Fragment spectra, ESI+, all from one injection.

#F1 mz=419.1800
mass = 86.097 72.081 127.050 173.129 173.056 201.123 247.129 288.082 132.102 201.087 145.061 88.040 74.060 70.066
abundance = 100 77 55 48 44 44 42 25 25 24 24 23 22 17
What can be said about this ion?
Likely formula C16H26N4O9 ([M+H]+, ion C16H27N4O9+). Likely class: Polypeptides. Estimated probability 0.88. RT 50 s.
Assigned peaks: 288.082 C10H14N3O7+; 247.129 C10H19N2O5+; 201.123 C9H17N2O3+; 201.087 C8H13N2O4+; 173.129 C8H17N2O2+; 173.056 C6H9N2O4+; 145.061 C5H9N2O3+; 132.102 C6H14NO2+; 127.050 C5H7N2O2+; 88.040 C3H6NO2+; 86.097 C5H12N+; 74.060 C3H8NO+; 72.081 C4H10N+; 70.066 C4H8N+

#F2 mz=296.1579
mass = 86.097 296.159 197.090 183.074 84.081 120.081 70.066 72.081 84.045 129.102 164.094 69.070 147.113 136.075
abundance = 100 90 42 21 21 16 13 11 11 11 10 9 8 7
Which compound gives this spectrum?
Likely formula C12H23N3O4 ([M+Na]+, ion C12H23N3NaO4+). Another ion of the same compound would help confirm this. Estimated probability 0.74. RT 51 s.
Assigned peaks: 296.159 C12H23N3NaO4+ (precursor); 197.090 C7H14N2NaO3+ (loss of C5H9NO); 183.074 C6H12N2NaO3+; 147.113 C6H15N2O2+; 136.075 C8H10NO+; 120.081 C8H10N+; 86.097 C5H12N+; 84.081 C5H10N+; 84.045 C4H6NO+; 72.081 C4H10N+; 70.066 C4H8N+; 69.070 C5H9+

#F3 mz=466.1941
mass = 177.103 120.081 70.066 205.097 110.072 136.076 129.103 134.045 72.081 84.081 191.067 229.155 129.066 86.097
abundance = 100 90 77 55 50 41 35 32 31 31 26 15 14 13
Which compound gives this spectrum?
Tentatively CC(NC(=O)C(Cc1ccccc1)NC(=O)CN)C(=O)NCC(=O)NC(CC(=O)O)C(=O)O or a related isomer (C20H27N5O8, [M+H]+). Likely class: Polypeptides. This scan alone may not settle the call. Estimated probability 0.56. RT 51 s.
Assigned peaks: 229.155 C11H21N2O3+; 205.097 C11H13N2O2+; 191.067 C6H11N2O5+; 177.103 C10H13N2O+; 136.076 C8H10NO+; 134.045 C4H8NO4+; 129.066 C5H9N2O2+; 120.081 C8H10N+; 110.072 C5H8N3+; 86.097 C5H12N+; 84.081 C5H10N+; 72.081 C4H10N+; 70.066 C4H8N+
Candidates for C20H27N5O8 [M+H]+, with the chance of each: CC(NC(=O)C(Cc1ccccc1)NC(=O)CN)C(=O)NCC(=O)NC(CC(=O)O)C(=O)O: 0.56; something else: 0.44

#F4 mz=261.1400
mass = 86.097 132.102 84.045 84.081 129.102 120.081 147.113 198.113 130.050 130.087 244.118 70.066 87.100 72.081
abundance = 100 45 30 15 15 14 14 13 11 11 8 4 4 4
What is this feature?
Low-mass fragments fit 147.113 C6H15N2O2+, 132.102 C6H14NO2+, 130.087 C6H12NO2+, 86.097 C5H12N+, 84.081 C5H10N+, 84.045 C4H6NO+. RT 53 s.

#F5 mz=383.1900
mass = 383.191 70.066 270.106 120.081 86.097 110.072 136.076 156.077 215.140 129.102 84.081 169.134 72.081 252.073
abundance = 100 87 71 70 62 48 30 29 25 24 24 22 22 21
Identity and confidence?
Best ion formula, uncertain: C15H28N4NaO6+. Estimated probability 0.69. RT 53 s.
Assigned peaks: 383.191 C15H28N4NaO6+ (precursor); 270.106 C9H17N3NaO5+; 252.073 C9H13N2NaO5+•; 215.140 C10H19N2O3+; 169.134 C9H17N2O+; 156.077 C6H10N3O2+; 136.076 C8H10NO+; 120.081 C8H10N+; 110.072 C5H8N3+; 86.097 C5H12N+; 84.081 C5H10N+; 72.081 C4H10N+; 70.066 C4H8N+

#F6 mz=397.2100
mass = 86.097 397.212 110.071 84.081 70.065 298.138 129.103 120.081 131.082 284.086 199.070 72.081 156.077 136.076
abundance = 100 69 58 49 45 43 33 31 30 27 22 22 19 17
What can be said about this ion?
Low-mass fragments fit 156.077 C6H10N3O2+, 136.076 C8H10NO+, 131.082 C5H11N2O2+, 120.081 C8H10N+, 110.071 C5H8N3+, 86.097 C5H12N+, 84.081 C5H10N+, 72.081 C4H10N+, 70.065 C4H8N+. RT 53 s.

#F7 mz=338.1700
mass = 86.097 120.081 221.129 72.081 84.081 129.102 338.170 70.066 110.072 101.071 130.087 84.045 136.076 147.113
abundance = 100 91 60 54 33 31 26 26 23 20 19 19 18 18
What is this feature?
Tentatively Ala-Thr-Phe, CC(N)C(=O)NC(C(=O)NC(Cc1ccccc1)C(=O)O)C(C)O or a related isomer (C16H23N3O5, [M+H]+). Estimated probability 0.50. RT 54 s.
Assigned peaks: 338.170 C16H24N3O5+ (precursor); 221.129 C12H17N2O2+; 147.113 C6H15N2O2+; 136.076 C8H10NO+; 130.087 C6H12NO2+; 120.081 C8H10N+; 110.072 C5H8N3+; 101.071 C4H9N2O+; 86.097 C5H12N+; 84.081 C5H10N+; 84.045 C4H6NO+; 72.081 C4H10N+; 70.066 C4H8N+

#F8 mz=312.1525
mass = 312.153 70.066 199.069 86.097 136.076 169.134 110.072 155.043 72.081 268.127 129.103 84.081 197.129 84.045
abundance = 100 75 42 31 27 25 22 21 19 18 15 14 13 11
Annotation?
Best ion formula, uncertain: C9H22N5O7+. May be an in-source fragment. Estimated probability 0.89. RT 54 s.
Assigned peaks: 312.153 C9H22N5O7+ (precursor); 110.072 C5H8N3+; 86.097 C5H12N+; 84.081 C5H10N+; 84.045 C4H6NO+; 72.081 C4H10N+; 70.066 C4H8N+

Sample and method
Source: Mus musculus
Acquired on: Q Exactive
Study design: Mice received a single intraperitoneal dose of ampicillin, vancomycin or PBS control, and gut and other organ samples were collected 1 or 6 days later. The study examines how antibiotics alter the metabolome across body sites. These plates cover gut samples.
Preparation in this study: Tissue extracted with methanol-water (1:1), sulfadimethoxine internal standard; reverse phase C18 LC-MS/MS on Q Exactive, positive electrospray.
Sample metadata: method: reverse phase C18, positive ESI, Q Exactive; extract: methanol-water (1:1); material: ileum
Study: ABX 3D Mouse Plates 1-16
